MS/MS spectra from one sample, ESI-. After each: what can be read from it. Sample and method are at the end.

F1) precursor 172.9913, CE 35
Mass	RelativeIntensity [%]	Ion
172.9904	26	C6H5O4S- precursor
93.0339	100	C6H5O-
79.9568	9
Result: [M-H]- of C6H6O4S; a weak lead is Phenylsulfate, O=S(=O)(O)Oc1ccccc1 or something close to it. Likely class: Organic sulfuric acids and derivatives. Eluted at 607 s.
Candidates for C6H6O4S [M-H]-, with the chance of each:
Phenylsulfate, O=S(=O)(O)Oc1ccccc1 0.45
something else 0.55

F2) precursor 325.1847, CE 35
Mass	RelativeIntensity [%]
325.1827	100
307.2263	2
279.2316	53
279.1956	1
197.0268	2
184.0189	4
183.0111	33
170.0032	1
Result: Likely formula C18H30O3S ([M-H]-, ion C18H29O3S-). Eluted at 608 s.

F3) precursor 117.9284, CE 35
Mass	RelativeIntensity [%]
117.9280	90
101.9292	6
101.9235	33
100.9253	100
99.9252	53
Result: Reads as inorganic or metal-containing ion. This scan alone may not settle the call. Eluted at 608 s.

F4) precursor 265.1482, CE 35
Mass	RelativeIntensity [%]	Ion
265.1461	100	C12H25O4S- precursor
222.0763	13
190.0493	2
181.0619	3
112.9849	5
96.9595	100	HO4S-
79.9566	3
78.9585	46
Result: Likely formula C12H26O4S ([M-H]-, ion C12H25O4S-). Likely class: Organic sulfuric acids and derivatives. This scan alone may not settle the call. Eluted at 608 s.
Candidates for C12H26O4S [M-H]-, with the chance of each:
Dodecyl sulfate, CCCCCCCCCCCCOS(=O)(=O)O 0.27
dodecan-5-yl hydrogen sulfate, CCCCCCCC(CCCC)OS(=O)(=O)O 0.06
dodecan-6-yl hydrogen sulfate, CCCCCCC(CCCCC)OS(=O)(=O)O 0.06
7-methylundecyl hydrogen sulfate, CCCCC(C)CCCCCCOS(=O)(=O)O 0.04
2-methylundecyl hydrogen sulfate, CCCCCCCCCC(C)COS(=O)(=O)O 0.04
something else 0.53

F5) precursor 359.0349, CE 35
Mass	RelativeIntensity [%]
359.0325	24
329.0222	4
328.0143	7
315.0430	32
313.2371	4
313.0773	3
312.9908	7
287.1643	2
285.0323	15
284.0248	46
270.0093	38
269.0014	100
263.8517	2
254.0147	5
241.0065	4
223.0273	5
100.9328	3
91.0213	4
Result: Mass differences fit CO2 to 315.0430, C2H2O3 to 285.0323. Ranked ion formulas (unconfirmed): C16H11N2O6S- 0.83. If right, neutral C16H12N2O6S, [M-H]-. If C16H11N2O6S-: fragments: 329.0222 C15H9N2O5S-, 315.0430 C15H11N2O4S-, 285.0323 C14H9N2O3S-. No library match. Eluted at 608 s.

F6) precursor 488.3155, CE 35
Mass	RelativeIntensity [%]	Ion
488.3123	100	C25H47NO6P- precursor
427.2599	4	C23H40O5P-
299.2579	2	C18H35O3-
291.2681	5	C20H35O-
197.1902	1
196.0370	31	C5H11NO5P-
183.1744	3	C12H23O-
166.0265	1
152.9950	3	C3H6O5P-
140.0110	19	C2H7NO4P-
122.0005	2	C2H5NO3P-
100.9329	1
78.9585	33	O3P-
Result: A weak lead: LPE O-20:3, C25H48NO6P, [M-H]-. Eluted at 609 s.

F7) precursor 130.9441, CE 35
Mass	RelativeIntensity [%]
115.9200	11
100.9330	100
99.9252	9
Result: Reads as inorganic or metal-containing ion. Eluted at 609 s.

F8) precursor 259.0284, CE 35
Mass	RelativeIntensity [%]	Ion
259.0270	16	C10H11O6S- precursor
179.0704	100	C10H11O3- (*Oc1ccc(C(=O)OCCC)cc1)
137.0236	9	C7H5O3-
136.0158	9
102.9482	3
93.0340	8	C6H5O-
92.0262	15	C6H4O-•
Result: Likely propyl 4-hydroxybenzoate sulfate, CCCOC(=O)c1ccc(OS(=O)(=O)O)cc1 (C10H12O6S, [M-H]-). Likely class: Benzene and substituted derivatives. Eluted at 609 s.
Candidates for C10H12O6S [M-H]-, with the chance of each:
propyl 4-hydroxybenzoate sulfate, CCCOC(=O)c1ccc(OS(=O)(=O)O)cc1 0.76
something else 0.24

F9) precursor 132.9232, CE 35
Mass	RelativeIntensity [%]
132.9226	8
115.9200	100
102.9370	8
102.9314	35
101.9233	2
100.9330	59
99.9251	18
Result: Reads as inorganic or metal-containing ion. Eluted at 609 s.

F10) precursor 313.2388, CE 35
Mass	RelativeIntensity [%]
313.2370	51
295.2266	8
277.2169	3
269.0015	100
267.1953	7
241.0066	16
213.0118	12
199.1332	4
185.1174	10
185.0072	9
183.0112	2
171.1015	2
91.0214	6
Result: The ion is C18H33O4-. Much of the strong signal is not assigned to this ion. The spectrum may be mixed. Eluted at 610 s.

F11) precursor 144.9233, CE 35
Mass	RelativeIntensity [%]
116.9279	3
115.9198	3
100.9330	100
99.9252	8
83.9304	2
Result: Reads as inorganic or metal-containing ion. Eluted at 610 s.

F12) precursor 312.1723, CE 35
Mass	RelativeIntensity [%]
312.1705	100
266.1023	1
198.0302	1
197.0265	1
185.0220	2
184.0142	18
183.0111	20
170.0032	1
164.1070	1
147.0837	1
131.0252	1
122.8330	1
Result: The ion is C17H27O3S-. The selected precursor is its M+1 isotope peak. Eluted at 610 s.

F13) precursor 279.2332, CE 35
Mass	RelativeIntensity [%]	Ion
279.2316	100	C18H31O2- precursor
261.1850	1
235.2056	1	C16H27O-
217.1949	1	C16H25-
179.1069	1	C11H15O2-
113.0966	3	C7H13O-
100.9328	1
Result: A weak lead: FA 18:2, C18H32O2, [M-H]-. Eluted at 611 s.

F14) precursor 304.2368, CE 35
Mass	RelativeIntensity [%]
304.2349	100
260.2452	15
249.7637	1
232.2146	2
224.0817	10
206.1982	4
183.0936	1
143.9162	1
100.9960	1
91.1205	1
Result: The ion is C20H31O2-. The selected precursor is its M+1 isotope peak. Eluted at 611 s.

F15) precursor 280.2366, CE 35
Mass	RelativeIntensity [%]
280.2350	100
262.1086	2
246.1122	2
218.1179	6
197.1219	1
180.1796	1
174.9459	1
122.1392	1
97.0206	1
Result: The ion is C18H31O2-. The selected precursor is its M+1 isotope peak. Eluted at 612 s.

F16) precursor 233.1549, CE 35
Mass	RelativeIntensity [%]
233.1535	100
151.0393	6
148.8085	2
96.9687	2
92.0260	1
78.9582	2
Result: Best ion formula, uncertain: C15H21O2-. Eluted at 612 s.

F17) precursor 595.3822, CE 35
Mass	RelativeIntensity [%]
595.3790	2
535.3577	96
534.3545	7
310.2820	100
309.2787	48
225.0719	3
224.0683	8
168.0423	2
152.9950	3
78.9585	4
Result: The ion is C29H57NO9P-. The selected precursor is its M+1 isotope peak. Eluted at 613 s.

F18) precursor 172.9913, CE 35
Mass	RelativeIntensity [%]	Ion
172.9904	27	C6H5O4S- precursor
93.0340	100	C6H5O-
79.9568	10
Result: [M-H]- of C6H6O4S; a weak lead is Phenylsulfate, O=S(=O)(O)Oc1ccccc1 or something close to it. Likely class: Organic sulfuric acids and derivatives. Eluted at 613 s.
Candidates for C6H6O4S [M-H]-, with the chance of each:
Phenylsulfate, O=S(=O)(O)Oc1ccccc1 0.45
something else 0.55

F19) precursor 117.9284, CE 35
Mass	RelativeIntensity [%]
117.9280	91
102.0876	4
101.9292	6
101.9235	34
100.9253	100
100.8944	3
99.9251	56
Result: Reads as inorganic or metal-containing ion. This scan alone may not settle the call. Eluted at 613 s.

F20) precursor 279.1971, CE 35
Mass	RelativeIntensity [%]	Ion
279.1964	100	C17H27O3- precursor
261.1852	19	C17H25O2-
217.1943	13	C16H25-
179.1068	16	C11H15O2-
113.0964	41	C7H13O-
100.9328	32
96.9593	20
Result: A weak lead: FA 17:3;O, C17H28O3, [M-H]-. The spectrum may be mixed. Eluted at 614 s.

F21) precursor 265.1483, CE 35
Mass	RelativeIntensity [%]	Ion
265.1461	100	C12H25O4S- precursor
222.0757	4
181.0621	3
148.8081	2
112.9848	3
96.9595	97	HO4S-
79.9567	2
78.9585	56
Result: Likely formula C12H26O4S ([M-H]-, ion C12H25O4S-). Likely class: Organic sulfuric acids and derivatives. This scan alone may not settle the call. Eluted at 614 s.
Candidates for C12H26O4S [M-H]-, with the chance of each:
Dodecyl sulfate, CCCCCCCCCCCCOS(=O)(=O)O 0.24
dodecan-5-yl hydrogen sulfate, CCCCCCCC(CCCC)OS(=O)(=O)O 0.05
dodecan-6-yl hydrogen sulfate, CCCCCCC(CCCCC)OS(=O)(=O)O 0.05
7-methylundecyl hydrogen sulfate, CCCCC(C)CCCCCCOS(=O)(=O)O 0.04
dodecan-4-yl hydrogen sulfate, CCCCCCCCC(CCC)OS(=O)(=O)O 0.03
something else 0.59

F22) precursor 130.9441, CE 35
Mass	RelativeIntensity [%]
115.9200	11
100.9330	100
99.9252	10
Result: Reads as inorganic or metal-containing ion. Eluted at 614 s.

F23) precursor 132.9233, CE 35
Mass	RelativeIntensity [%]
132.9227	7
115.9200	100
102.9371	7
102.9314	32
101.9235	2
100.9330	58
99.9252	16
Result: Reads as inorganic or metal-containing ion. Eluted at 615 s.

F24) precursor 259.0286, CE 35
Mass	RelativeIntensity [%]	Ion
259.0270	14	C10H11O6S- precursor
179.0704	100	C10H11O3- (*Oc1ccc(C(=O)OCCC)cc1)
137.0236	9	C7H5O3-
136.0158	9
93.0340	6	C6H5O-
92.0261	14	C6H4O-•
Result: Likely propyl 4-hydroxybenzoate sulfate, CCCOC(=O)c1ccc(OS(=O)(=O)O)cc1 (C10H12O6S, [M-H]-). Likely class: Benzene and substituted derivatives. Eluted at 615 s.
Candidates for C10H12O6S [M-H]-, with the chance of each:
propyl 4-hydroxybenzoate sulfate, CCCOC(=O)c1ccc(OS(=O)(=O)O)cc1 0.76
something else 0.24

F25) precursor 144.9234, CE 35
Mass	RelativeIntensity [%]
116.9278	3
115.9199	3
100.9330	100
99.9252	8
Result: Reads as inorganic or metal-containing ion. Eluted at 615 s.

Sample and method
Species: Homo sapiens
MS platform: Thermo Fusion Tribrid Orbitrap
Study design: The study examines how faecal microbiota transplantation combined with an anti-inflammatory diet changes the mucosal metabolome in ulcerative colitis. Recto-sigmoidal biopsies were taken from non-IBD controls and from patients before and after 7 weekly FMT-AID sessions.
Treatment: none (non-IBD control)
Material: colon biopsy
Clinical group: non-IBD control
Sample metadata: factor: Control; sample source: Biopsy
Dataset: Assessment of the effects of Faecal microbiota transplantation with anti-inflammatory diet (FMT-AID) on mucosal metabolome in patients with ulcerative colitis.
